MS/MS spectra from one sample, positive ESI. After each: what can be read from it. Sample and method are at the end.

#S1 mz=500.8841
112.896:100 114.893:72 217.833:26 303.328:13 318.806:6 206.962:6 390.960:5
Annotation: Reads as inorganic or metal-containing ion. tR 41 s.

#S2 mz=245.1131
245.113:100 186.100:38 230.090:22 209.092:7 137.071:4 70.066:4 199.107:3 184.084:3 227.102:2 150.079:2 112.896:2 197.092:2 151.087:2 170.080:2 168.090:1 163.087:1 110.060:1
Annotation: Likely Palythine, COC1=C(NCC(=O)O)CC(O)(CO)CC1=N (C10H16N2O5, [M+H]+). Class: Carboxylic acids and derivatives. tR 42 s.
Assigned peaks: 245.113: C10H17N2O5+ precursor; 230.090: C9H14N2O5+•; 227.102: C10H15N2O4+ (loss of H2O); 209.092: C10H13N2O3+ (loss of 2 H2O); 199.107: C9H15N2O3+ (loss of CH2O2); 197.092: C9H13N2O3+ (loss of CH4O2); 151.087: C8H11N2O+ (loss of C2H6O4); 137.071: C7H9N2O+; 70.066: C4H8N+
Structure candidates for C10H16N2O5 [M+H]+, most likely first: Palythine, COC1=C(NCC(=O)O)CC(O)(CO)CC1=N: 79%; something else: 21%

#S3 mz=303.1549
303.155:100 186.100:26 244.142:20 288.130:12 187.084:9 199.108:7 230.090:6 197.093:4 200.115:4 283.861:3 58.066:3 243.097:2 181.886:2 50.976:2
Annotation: [M+H]+ of C13H22N2O6; a weak lead is COC1=C(NCC(C)O)CC(O)(CO)CC1=NCC(=O)O or something close to it. Class: Carboxylic acids and derivatives. tR 43 s.
Assigned peaks: 303.155: C13H23N2O6+ precursor; 230.090: C9H14N2O5+•; 199.108: C9H15N2O3+; 197.093: C9H13N2O3+; 58.066: C3H8N+
Structure candidates for C13H22N2O6 [M+H]+, most likely first: Palythinol, COC1=C(NC(C)CO)CC(O)(CO)CC1=NCC(=O)O: 30%; COC1=C(NCC(C)O)CC(O)(CO)CC1=NCC(=O)O: 19%; CN=C1CC(O)(CO)CC(NC(C(=O)O)C(C)O)=C1OC: 9%; something else: 42%

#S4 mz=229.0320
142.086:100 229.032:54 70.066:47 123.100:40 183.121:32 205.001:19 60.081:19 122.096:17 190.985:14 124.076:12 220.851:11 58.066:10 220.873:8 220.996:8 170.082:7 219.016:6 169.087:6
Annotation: Unknown. tR 51 s.

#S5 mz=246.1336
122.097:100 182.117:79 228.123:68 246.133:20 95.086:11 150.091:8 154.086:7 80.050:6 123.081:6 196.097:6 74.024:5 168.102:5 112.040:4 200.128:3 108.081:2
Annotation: Ion C11H20NO5+, likely [M+H]+ of C11H19NO5; structure open. Class: Carboxylic acids and derivatives. tR 51 s.
Assigned peaks: 246.133: C11H20NO5+ precursor; 228.123: C11H18NO4+ (loss of H2O); 196.097: C10H14NO3+ (loss of CH6O2); 182.117: C10H16NO2+ (loss of CH2O2 + H2O); 168.102: C9H14NO2+ (loss of C2H6O3); 154.086: C8H12NO2+ (loss of C3H8O3); 150.091: C9H12NO+ (loss of C2H8O4); 123.081: C8H11O+; 122.097: C8H12N+; 95.086: C7H11+; 80.050: C5H6N+; 74.024: C2H4NO2+

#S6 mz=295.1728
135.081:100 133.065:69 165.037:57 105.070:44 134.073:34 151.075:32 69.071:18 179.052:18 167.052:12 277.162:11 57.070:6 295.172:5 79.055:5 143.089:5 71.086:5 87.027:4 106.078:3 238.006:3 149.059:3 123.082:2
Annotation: Ion formula probably C17H27O2S+. tR 346 s.
Assigned peaks: 295.172: C17H27O2S+ precursor; 277.162: C17H25OS+ (loss of H2O); 179.052: C10H11OS+; 167.052: C9H11OS+; 165.037: C9H9OS+; 151.075: C9H11O2+; 143.089: C8H15S+; 135.081: C9H11O+; 134.073: C9H10O+•; 133.065: C9H9O+; 105.070: C8H9+; 79.055: C6H7+; 71.086: C5H11+; 69.071: C5H9+; 57.070: C4H9+

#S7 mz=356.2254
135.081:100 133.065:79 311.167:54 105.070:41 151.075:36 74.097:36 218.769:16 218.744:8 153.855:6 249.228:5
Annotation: Small ions: 135.081 C9H11O+, 105.070 C8H9+, 74.097 C4H12N+. tR 357 s.

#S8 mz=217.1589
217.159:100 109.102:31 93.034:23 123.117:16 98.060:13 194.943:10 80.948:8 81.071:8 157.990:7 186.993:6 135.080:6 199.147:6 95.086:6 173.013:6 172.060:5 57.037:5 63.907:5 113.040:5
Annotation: Composition C15H21O+; not identified further. A better scan would help confirm this. tR 424 s.
Assigned peaks: 217.159: C15H21O+ precursor; 135.080: C9H11O+ (loss of C6H10); 123.117: C9H15+ (loss of C6H6O); 113.040: C9H5+; 109.102: C8H13+; 95.086: C7H11+; 93.034: C6H5O+; 81.071: C6H9+

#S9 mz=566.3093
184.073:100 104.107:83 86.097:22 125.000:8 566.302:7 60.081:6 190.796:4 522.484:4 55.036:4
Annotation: Ion formula probably C26H49NO10P+. tR 430 s.
Assigned peaks: 184.073: C5H15NO4P+; 125.000: C2H6O4P+; 104.107: C5H14NO+; 86.097: C5H12N+; 60.081: C3H10N+

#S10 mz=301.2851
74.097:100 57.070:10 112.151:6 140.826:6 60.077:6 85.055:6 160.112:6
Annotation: Ion formula probably C17H37N2O2+. tR 453 s.
Assigned peaks: 74.097: C4H12N+; 57.070: C4H9+

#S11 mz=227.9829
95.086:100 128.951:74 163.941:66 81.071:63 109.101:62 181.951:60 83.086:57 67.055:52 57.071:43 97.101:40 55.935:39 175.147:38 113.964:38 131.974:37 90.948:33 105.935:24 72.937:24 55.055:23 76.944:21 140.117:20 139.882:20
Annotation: Probably not a sample metabolite as such: iron adduct ion, FeC6H8N2O4+. tR 467 s.

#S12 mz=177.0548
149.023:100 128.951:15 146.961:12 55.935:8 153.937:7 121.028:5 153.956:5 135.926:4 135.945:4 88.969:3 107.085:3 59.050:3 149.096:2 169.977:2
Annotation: Tentatively Monoethyl phthalate, CCOC(=O)c1ccccc1C(=O)O (C10H10O4, [M+H-H2O]+). tR 492 s.
Assigned peaks: 149.023: C8H5O3+ (loss of C2H4); 121.028: C7H5O2+ (loss of C3H4O)
Structure candidates for C10H10O4 [M+H-H2O]+, most likely first: Monoethyl phthalate, CCOC(=O)c1ccccc1C(=O)O: 54%; something else: 46%

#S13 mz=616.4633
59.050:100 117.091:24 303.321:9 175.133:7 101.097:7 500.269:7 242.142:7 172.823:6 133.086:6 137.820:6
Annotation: Likely PPG (10), CC(O)COC(C)COC(C)COC(C)COC(C)COC(C)COC(C)COC(C)COC(C)COC(C)CO (C30H62O11, [M+NH4]+). Class: Organooxygen compounds. tR 499 s.
Assigned peaks: 175.133: C9H19O3+; 133.086: C6H13O3+; 117.091: C6H13O2+; 101.097: C6H13O+; 59.050: C3H7O+
Structure candidates for C30H62O11 [M+NH4]+, most likely first: PPG (10), CC(O)COC(C)COC(C)COC(C)COC(C)COC(C)COC(C)COC(C)COC(C)COC(C)CO: 78%; CC(O)COC(C)COC(C)COC(C)COC(C)COCC(C)OCC(C)OCC(C)OCC(C)OCC(C)O: 6%; something else: 16%

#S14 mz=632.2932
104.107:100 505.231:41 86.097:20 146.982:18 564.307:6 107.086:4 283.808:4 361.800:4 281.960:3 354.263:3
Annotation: Small ions: 104.107 C5H14NO+, 86.097 C5H12N+. Often a marker: 104.107 (choline), 86.097 (leucine or isoleucine immonium); isomers are possible. tR 560 s.

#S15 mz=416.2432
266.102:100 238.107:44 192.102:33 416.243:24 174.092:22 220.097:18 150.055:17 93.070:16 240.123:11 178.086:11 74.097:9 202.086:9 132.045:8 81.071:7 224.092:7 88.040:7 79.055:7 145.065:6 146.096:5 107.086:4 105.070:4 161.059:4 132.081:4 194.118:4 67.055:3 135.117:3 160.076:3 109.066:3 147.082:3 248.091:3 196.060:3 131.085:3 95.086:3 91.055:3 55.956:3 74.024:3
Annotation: Small ions: 174.092 C11H12NO+, 150.055 C8H8NO2+, 93.070 C7H9+, 88.040 C3H6NO2+, 81.071 C6H9+, 79.055 C6H7+, 74.097 C4H12N+. tR 564 s.

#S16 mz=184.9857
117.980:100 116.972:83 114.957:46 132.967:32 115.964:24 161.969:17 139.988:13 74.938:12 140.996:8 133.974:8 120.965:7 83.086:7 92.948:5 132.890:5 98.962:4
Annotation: Reads as inorganic or metal-containing ion. tR 569 s.

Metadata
Species: Palmaria palmata
Instrument: Q Exactive HF
Preparation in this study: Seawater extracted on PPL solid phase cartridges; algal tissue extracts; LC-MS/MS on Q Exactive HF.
Sample metadata: setting: kelp forest site 2; material: algal tissue extract
Study: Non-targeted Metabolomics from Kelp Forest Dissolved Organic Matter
